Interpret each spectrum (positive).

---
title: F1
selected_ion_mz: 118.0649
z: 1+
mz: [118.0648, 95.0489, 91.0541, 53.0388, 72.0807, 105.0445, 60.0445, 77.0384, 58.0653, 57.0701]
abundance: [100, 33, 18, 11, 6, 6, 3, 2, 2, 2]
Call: Ion formula C8H8N+; adduct and structure open. Observed at 305 s.

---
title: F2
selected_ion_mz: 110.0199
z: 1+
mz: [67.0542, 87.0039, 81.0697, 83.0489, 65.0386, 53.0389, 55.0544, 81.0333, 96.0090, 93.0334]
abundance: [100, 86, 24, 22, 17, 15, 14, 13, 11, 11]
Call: Low-mass fragments fit 65.0386 C5H5+. Observed at 305 s.

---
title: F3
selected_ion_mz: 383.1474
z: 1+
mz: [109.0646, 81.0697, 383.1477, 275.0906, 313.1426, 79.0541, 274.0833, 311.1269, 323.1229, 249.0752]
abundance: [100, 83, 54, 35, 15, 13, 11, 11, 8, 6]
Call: Ion formula probably C20H24NaO6+. A better scan would help confirm this. Estimated probability 0.73. Observed at 305 s.
Possible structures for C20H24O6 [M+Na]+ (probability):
- Triptolide, CC(C)C12OC1C1OC13C1(C)CCC4=C(COC4=O)C1CC1OC13C2O 0.11
- COc1cc(C(=CCO)Oc2ccc(CCCO)cc2OC)ccc1O 0.08
- CC=C1C(C)OC=C(C(=O)OC)C1CC(=O)CCc1ccc(O)c(O)c1 0.03
- 2,5-bis(4-hydroxy-3-methoxyphenyl)-3,4-dimethyloxolan-3-ol, COc1cc(C2OC(c3ccc(O)c(OC)c3)C(C)(O)C2C)ccc1O 0.03
- other 0.75
Fragment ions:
- 383.1477 C20H24NaO6+ precursor
- 313.1426 C19H21O4+ (CH3NaO2 lost)
- 311.1269 C19H19O4+ (CH5NaO2 lost)
- 275.0906 C15H15O5+ (C5H9NaO lost)
- 274.0833 C15H14O5+•
- 249.0752 C13H13O5+ (C7H11NaO lost)
- 109.0646 C7H9O+
- 81.0697 C6H9+
- 79.0541 C6H7+

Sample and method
Organism or sample type: Alternaria
Instrument: Q Exactive
Material: fungal culture extract
Time: 3 weeks
Extract: ethyl acetate
Method: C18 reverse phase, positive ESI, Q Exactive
Study: Chemical and Genetic Fungal Diversity
